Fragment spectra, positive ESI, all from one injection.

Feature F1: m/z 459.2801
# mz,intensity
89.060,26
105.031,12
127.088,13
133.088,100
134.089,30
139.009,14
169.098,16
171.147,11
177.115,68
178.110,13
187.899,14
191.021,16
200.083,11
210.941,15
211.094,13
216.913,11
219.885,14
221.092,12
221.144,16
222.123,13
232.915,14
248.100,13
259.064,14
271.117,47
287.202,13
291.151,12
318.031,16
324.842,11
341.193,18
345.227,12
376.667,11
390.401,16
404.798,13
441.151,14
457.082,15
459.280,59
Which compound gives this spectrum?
Ion formula C20H43O11+; adduct and structure open. This scan alone may not settle the call. Some main peaks are unassigned, so the spectrum may be mixed. Eluted at 4.1 min.

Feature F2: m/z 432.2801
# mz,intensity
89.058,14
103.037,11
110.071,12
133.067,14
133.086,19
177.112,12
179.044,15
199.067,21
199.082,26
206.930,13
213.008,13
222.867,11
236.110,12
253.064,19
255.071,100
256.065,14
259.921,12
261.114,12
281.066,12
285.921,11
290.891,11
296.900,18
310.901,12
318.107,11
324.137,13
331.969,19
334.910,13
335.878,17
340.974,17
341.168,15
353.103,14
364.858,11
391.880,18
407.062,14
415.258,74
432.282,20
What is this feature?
Ion formula C18H42NO10+; adduct and structure open. This scan alone may not settle the call. Some main peaks are unassigned, so the spectrum may be mixed. Eluted at 3.9 min.

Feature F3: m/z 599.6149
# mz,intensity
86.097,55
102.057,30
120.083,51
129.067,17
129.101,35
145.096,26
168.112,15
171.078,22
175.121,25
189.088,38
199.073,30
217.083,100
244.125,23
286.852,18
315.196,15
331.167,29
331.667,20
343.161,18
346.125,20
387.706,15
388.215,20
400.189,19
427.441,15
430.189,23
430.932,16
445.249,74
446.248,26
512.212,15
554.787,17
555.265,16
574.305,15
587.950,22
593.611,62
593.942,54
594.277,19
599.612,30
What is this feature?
Small ions: 102.057 C4H8NO2+, 86.097 C5H12N+. Eluted at 3.8 min.

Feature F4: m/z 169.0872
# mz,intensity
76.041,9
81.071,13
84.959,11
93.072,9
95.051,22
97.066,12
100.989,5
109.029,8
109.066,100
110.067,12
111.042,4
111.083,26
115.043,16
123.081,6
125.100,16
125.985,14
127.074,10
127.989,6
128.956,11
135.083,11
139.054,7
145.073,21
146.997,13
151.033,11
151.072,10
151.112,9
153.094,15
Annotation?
Likely formula C9H12O3 ([M+H]+, ion C9H13O3+). Some main peaks are unassigned, so the spectrum may be mixed. Eluted at 3.9 min.

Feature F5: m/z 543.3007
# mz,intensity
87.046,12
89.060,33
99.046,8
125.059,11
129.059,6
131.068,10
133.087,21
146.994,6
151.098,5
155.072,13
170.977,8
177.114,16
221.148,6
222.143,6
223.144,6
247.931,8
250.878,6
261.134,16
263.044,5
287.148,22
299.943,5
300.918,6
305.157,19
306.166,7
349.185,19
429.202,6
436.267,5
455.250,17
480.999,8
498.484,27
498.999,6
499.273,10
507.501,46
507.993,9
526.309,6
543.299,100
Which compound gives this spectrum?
Ion formula probably C24H47O13+. This scan alone may not settle the call. Eluted at 4.1 min.

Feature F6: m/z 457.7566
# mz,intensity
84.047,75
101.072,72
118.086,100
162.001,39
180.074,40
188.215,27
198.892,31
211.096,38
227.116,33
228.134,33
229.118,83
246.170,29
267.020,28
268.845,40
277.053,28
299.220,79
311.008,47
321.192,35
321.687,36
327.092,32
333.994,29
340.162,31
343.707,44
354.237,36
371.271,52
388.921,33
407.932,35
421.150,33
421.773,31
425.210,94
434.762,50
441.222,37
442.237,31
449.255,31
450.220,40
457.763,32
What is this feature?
Small ions: 118.086 C5H12NO2+, 101.072 C4H9N2O+. Eluted at 3.7 min.

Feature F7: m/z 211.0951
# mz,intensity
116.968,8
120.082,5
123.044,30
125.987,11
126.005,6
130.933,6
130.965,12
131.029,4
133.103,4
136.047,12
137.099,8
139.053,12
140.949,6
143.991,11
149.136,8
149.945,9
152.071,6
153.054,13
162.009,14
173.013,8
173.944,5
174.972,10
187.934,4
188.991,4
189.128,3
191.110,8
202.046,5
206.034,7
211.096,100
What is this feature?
Small ions: 120.082 C8H10N+. Eluted at 3.7 min.

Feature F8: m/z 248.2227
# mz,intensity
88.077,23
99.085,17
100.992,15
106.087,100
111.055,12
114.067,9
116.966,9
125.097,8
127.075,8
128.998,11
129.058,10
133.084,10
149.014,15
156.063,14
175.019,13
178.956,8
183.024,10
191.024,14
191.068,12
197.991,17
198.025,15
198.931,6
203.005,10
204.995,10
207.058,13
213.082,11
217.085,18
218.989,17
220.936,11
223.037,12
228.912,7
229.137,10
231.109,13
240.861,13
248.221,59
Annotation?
Small ions: 106.087 C4H12NO2+, 88.077 C4H10NO+. Eluted at 3.7 min.

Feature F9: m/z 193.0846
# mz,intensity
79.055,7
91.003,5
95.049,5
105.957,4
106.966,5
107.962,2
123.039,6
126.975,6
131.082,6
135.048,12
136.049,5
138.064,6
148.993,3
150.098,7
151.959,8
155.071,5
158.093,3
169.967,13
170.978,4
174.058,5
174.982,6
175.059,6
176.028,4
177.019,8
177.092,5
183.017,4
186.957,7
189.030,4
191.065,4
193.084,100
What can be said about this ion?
Reads as inorganic or metal-containing ion. This scan alone may not settle the call. (p = 0.78). Eluted at 3.7 min.

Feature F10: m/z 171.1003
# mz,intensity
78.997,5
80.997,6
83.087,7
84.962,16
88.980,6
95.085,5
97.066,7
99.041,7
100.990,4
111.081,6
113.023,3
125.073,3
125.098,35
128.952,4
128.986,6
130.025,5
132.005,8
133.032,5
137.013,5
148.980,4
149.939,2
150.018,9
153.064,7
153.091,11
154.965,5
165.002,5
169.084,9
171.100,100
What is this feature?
Losses from the precursor: H2O to 153.091, C2H4O2 to 111.081. Small ions: 97.066 C6H9O+. Eluted at 3.7 min.

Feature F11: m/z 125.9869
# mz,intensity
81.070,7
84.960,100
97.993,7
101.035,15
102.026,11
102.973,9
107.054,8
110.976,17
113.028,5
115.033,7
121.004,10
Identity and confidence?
Reads as inorganic or metal-containing ion. (p = 0.80). Eluted at 4.0 min.

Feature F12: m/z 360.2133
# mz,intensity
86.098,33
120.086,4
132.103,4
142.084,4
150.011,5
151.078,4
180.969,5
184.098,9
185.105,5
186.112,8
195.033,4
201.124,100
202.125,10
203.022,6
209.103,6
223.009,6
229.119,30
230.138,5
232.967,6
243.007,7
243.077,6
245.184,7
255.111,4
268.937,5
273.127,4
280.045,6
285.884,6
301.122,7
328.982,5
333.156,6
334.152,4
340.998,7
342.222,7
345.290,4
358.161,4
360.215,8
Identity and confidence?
Ion formula probably C16H30N3O6+. This scan alone may not settle the call. (p = 0.78). Eluted at 4.1 min.
Peak assignments: 360.215 = C16H30N3O6+ (precursor) | 230.138 = C11H20NO4+ | 229.119 = C10H17N2O4+ | 209.103 = C8H17O6+ | 201.124 = C9H17N2O3+ | 186.112 = C9H16NO3+ | 184.098 = C9H14NO3+ | 86.098 = C5H12N+
Chance of each structure for C16H29N3O6 [M+H]+: Leu-Asp-Leu, CC(C)CC(N)C(=O)NC(CC(=O)O)C(=O)NC(CC(C)C)C(=O)O (0.11) | Leu-Asp-Ile, CCC(C)C(NC(=O)C(CC(=O)O)NC(=O)C(N)CC(C)C)C(=O)O (0.07) | Asp-Ile-Ile, CCC(C)C(NC(=O)C(NC(=O)C(N)CC(=O)O)C(C)CC)C(=O)O (0.03) | Ile-Asp-Ile, CCC(C)C(N)C(=O)NC(CC(=O)O)C(=O)NC(C(=O)O)C(C)CC (0.03) | none of these (0.76)

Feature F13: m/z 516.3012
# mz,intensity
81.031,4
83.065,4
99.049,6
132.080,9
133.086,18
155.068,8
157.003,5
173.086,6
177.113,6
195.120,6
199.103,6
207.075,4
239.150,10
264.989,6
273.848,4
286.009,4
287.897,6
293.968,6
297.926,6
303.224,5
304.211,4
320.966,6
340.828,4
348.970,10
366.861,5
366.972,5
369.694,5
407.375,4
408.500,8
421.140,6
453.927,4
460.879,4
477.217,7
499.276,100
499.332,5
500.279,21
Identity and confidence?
Likely formula C22H42O12 ([M+NH4]+, ion C22H46NO12+). This scan alone may not settle the call. (p = 0.77). Eluted at 4.0 min.
Peak assignments: 499.276 = C22H43O12+ (loss of NH3) | 304.211 = C15H30NO5+ | 239.150 = C10H23O6+ | 195.120 = C15H15+ | 177.113 = C8H17O4+ | 133.086 = C6H13O3+
Chance of each structure for C22H42O12 [M+NH4]+: OCCOCCOCCOCCOC1COC2C(OCCOCCOCCOCCO)COC12 (0.33) | O=C(CCCCC(=O)OCCOCCOCCOCCO)OCCOCCOCCOCCO (0.05) | none of these (0.62)

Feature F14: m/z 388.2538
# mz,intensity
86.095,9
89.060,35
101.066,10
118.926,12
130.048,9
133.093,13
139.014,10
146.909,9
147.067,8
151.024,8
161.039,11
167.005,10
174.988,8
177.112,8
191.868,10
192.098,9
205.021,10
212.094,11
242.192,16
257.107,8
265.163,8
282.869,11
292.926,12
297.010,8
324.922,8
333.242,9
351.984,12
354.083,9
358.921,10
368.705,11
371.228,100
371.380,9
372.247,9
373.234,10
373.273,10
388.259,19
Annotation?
Likely Octaethylene glycol, OCCOCCOCCOCCOCCOCCOCCOCCO (C16H34O9, [M+NH4]+). This scan alone may not settle the call. (p = 0.79). Eluted at 3.8 min.
Peak assignments: 388.259 = C16H38NO9+ (precursor) | 371.228 = C16H35O9+ (loss of NH3) | 212.094 = C10H14NO4+ | 177.112 = C8H17O4+ | 151.024 = C4H7O6+ | 147.067 = C6H11O4+ | 89.060 = C4H9O2+
Chance of each structure for C16H34O9 [M+NH4]+: Octaethylene glycol, OCCOCCOCCOCCOCCOCCOCCOCCO (0.79) | none of these (0.21)

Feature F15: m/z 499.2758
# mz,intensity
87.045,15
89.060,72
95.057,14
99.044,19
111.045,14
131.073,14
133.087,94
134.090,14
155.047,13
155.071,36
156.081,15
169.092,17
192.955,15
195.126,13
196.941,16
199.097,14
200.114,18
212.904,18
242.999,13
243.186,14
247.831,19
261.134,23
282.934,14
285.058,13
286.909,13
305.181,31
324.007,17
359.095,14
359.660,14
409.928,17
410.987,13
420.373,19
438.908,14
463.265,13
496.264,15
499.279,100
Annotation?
Ion formula probably C22H43O12+. This scan alone may not settle the call. Eluted at 4.0 min.

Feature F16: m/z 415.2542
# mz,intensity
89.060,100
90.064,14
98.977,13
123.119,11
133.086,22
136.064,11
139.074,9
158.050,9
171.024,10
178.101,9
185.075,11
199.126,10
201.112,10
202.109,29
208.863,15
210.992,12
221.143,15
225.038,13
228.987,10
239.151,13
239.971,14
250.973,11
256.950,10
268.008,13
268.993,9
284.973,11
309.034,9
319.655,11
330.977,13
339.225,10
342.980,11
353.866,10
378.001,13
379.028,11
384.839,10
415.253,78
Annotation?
Tentatively Nonaethylene glycol, OCCOCCOCCOCCOCCOCCOCCOCCOCCO (C18H38O10, [M+H]+). Eluted at 3.9 min.

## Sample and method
Organism: Mus musculus
MS platform: maXis 4G
Sample: setting: germ-free; dose: undiluted; material: peripheral blood plasma; extract: methanol
Dataset: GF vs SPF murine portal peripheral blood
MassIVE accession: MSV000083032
